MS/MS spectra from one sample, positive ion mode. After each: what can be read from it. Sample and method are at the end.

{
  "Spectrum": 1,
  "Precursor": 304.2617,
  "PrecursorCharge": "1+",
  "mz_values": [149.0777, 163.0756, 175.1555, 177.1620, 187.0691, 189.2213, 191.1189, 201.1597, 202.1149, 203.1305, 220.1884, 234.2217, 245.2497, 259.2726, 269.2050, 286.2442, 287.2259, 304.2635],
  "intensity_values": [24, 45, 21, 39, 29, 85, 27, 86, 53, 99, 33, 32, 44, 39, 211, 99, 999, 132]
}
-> Tentative composition C18H35NNaO+. Another ion of the same compound would help confirm this. Retention time: 22.4 min.

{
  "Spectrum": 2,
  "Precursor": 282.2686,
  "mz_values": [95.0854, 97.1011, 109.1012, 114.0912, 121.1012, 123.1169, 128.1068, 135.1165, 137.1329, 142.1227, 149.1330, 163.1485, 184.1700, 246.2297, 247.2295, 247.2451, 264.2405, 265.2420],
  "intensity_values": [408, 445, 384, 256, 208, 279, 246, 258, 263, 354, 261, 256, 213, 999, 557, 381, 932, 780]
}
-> Neutral losses: NH3 to 265.2420. Retention time: 22.3 min.

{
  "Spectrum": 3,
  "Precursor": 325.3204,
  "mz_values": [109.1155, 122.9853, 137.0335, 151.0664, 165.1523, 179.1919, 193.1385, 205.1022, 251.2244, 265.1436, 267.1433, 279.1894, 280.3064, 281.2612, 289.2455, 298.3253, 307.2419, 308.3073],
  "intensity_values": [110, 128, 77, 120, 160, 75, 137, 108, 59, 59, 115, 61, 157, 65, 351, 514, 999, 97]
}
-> Tentative composition C20H41N2O+. A better scan would help confirm this. Much of the strong signal is not assigned to this ion. Retention time: 22.1 min.

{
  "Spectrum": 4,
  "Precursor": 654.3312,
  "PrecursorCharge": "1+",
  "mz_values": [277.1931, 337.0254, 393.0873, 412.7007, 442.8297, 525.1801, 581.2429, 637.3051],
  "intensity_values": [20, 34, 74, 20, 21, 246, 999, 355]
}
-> Tentative composition C33H54NO8P2+. Retention time: 22.8 min.
Fragment ions: 393.0873 C15H23O8P2+ | 525.1801 C25H35O8P2+ | 581.2429 C29H43O8P2+ (loss of C4H11N) | 637.3051 C33H51O8P2+ (loss of NH3)
Candidates for C33H50O8P2 [M+NH4]+, with the chance of each: 0.33 CC(C)(C)c1ccc(OP2(=O)OCC3(CO2)COP(=O)(Oc2ccc(C(C)(C)C)cc2C(C)(C)C)OC3)c(C(C)(C)C)c1 | 0.67 none of these

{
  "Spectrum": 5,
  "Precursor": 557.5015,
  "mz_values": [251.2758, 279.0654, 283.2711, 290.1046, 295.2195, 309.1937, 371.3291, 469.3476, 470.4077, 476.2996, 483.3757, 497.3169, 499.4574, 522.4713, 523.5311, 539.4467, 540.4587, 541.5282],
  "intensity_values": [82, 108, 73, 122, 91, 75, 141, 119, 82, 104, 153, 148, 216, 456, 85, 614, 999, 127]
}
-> Tentative composition C34H66N2NaO2+. Another ion of the same compound would help confirm this. Retention time: 22.5 min.

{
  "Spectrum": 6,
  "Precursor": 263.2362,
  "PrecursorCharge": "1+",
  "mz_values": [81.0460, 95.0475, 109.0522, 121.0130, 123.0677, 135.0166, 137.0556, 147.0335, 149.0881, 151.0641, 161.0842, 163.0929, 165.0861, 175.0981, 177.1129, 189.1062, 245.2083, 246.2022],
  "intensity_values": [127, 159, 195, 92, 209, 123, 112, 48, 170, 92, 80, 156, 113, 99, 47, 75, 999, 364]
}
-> Composition C18H31O+; not identified further. A better scan would help confirm this. Much of the strong signal is not assigned to this ion. Retention time: 22.1 min.

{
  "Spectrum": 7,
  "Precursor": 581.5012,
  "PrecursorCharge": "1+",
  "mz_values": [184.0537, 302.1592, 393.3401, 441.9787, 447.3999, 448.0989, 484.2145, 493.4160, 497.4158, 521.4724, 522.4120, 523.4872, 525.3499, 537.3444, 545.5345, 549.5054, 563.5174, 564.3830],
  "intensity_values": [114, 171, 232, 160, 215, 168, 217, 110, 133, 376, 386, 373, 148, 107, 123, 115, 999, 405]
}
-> Composition C36H66N2NaO2+; not identified further. Another ion of the same compound would help confirm this. Retention time: 22.5 min.

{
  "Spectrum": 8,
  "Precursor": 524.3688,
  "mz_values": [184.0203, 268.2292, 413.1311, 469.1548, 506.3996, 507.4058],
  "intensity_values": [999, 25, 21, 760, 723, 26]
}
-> Tentative composition C26H55NO7P+. Much of the strong signal is not assigned to this ion. Retention time: 22.8 min.

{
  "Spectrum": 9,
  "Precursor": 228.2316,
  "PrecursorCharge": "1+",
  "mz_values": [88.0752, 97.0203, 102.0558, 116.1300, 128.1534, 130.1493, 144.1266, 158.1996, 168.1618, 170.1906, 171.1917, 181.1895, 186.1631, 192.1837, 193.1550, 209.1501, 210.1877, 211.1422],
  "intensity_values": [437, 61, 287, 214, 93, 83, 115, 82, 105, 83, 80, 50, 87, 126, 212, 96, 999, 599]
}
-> Tentative composition C14H30NO+. Much of the strong signal is not assigned to this ion. Retention time: 22.2 min.

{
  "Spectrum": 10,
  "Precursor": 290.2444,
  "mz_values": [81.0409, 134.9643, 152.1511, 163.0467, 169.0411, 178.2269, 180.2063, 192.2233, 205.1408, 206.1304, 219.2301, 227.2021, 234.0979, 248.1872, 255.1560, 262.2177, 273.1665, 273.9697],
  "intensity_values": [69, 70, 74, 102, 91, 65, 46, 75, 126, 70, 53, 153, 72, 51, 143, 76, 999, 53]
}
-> Composition C17H33NNaO+; not identified further. Another ion of the same compound would help confirm this. Retention time: 22.2 min.

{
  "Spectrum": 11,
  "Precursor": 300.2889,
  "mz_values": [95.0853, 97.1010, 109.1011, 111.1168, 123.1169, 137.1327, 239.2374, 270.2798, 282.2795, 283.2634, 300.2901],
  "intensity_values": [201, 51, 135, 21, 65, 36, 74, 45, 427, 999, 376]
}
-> [M+H]+ of C18H37NO2; probably Palmitoylethanolamide, CCCCCCCCCCCCCCCC(=O)NCCO or a near isomer. Likely class: Organonitrogen compounds. Retention time: 23.1 min.
Fragment ions: 95.0853 C7H11+ | 97.1010 C7H13+ | 109.1011 C8H13+ | 123.1169 C9H15+ | 239.2374 C16H31O+ (loss of C2H7NO) | 270.2798 C17H36NO+ (loss of CH2O) | 282.2795 C18H36NO+ (loss of H2O) | 283.2634 C18H35O2+ (loss of NH3) | 300.2901 C18H38NO2+ precursor
Candidates for C18H37NO2 [M+H]+, with the chance of each: 0.75 Palmitoylethanolamide, CCCCCCCCCCCCCCCC(=O)NCCO | 0.04 2-aminoethyl hexadecanoate, CCCCCCCCCCCCCCCC(=O)OCCN | 0.21 none of these

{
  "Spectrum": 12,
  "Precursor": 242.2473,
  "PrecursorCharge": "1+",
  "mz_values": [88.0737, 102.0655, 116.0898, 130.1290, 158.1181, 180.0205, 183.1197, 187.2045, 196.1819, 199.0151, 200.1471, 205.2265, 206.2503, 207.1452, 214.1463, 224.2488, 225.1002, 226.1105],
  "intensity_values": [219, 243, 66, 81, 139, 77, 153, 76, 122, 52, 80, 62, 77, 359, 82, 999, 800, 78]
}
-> Tentative composition C15H32NO+. A better scan would help confirm this. Much of the strong signal is not assigned to this ion. Retention time: 22.2 min.

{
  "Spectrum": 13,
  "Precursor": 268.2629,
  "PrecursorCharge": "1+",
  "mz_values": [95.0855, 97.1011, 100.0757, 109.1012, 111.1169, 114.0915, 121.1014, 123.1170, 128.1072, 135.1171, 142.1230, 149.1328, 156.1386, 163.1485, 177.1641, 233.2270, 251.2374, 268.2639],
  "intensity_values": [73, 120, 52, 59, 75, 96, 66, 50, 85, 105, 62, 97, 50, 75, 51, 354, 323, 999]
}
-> A weak lead: FA 17:1 amide, C17H33NO, [M+H]+. Retention time: 22.8 min.
Fragment ions: 95.0855 C7H11+ | 97.1011 C7H13+ | 100.0757 C5H10NO+ | 109.1012 C8H13+ | 111.1169 C8H15+ | 114.0915 C6H12NO+ | 121.1014 C9H13+ | 123.1170 C9H15+ | 128.1072 C7H14NO+ | 135.1171 C10H15+ | 142.1230 C8H16NO+ | 156.1386 C9H18NO+ | 233.2270 C17H29+ (loss of H2O + NH3) | 251.2374 C17H31O+ (loss of NH3) | 268.2639 C17H34NO+ precursor

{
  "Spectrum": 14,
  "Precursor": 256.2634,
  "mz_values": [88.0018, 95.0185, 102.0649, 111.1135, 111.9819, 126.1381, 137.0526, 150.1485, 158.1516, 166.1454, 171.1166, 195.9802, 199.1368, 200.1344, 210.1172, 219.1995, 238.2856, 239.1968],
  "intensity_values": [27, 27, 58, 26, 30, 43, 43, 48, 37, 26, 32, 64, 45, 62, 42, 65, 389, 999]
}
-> Tentative composition C16H34NO+. A better scan would help confirm this. Much of the strong signal is not assigned to this ion. Retention time: 22.6 min.

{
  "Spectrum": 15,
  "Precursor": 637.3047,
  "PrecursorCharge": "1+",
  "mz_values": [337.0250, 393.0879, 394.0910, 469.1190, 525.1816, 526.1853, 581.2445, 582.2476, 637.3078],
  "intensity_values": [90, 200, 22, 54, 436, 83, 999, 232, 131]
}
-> Tentative composition C33H51O8P2+. Retention time: 22.8 min.
Fragment ions: 337.0250 C11H15O8P2+ | 393.0879 C15H23O8P2+ | 469.1190 C21H27O8P2+ | 525.1816 C25H35O8P2+ | 581.2445 C29H43O8P2+ (loss of C4H8) | 637.3078 C33H51O8P2+ precursor
Candidates for C33H50O8P2 [M+H]+, with the chance of each: 0.29 CC(C)(C)c1ccc(OP2(=O)OCC3(CO2)COP(=O)(Oc2ccc(C(C)(C)C)cc2C(C)(C)C)OC3)c(C(C)(C)C)c1 | 0.71 none of these

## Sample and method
Source: Homo sapiens
Instrument: LTQ Orbitrap Velos
Sample: material: Calu-3 2B4 cells; time: 3 hours; method: lipidomics, positive mode; treatment: MERS-CoV expressing RFP infection
Dataset: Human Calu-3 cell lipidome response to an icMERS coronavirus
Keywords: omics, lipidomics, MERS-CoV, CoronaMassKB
